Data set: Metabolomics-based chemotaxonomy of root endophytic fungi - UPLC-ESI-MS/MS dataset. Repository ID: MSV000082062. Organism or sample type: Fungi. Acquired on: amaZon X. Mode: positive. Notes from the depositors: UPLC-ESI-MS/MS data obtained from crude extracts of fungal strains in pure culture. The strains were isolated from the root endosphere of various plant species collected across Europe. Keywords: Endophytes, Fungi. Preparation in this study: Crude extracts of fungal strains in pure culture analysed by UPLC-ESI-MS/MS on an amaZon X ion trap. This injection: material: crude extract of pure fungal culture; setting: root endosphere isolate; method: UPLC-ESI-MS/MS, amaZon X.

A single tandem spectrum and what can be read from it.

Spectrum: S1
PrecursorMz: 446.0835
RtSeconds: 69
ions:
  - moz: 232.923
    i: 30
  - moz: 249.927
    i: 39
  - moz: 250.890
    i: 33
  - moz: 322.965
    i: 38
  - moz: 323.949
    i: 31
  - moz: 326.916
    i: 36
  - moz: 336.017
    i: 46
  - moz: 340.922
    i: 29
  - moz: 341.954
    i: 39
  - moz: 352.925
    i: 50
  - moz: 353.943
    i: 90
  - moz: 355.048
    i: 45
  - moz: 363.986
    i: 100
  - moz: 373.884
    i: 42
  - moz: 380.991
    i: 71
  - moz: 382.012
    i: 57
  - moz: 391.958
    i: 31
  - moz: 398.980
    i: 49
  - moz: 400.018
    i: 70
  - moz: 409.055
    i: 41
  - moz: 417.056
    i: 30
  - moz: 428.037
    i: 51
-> Likely inorganic or metal-containing ion. Confidence 0.65.
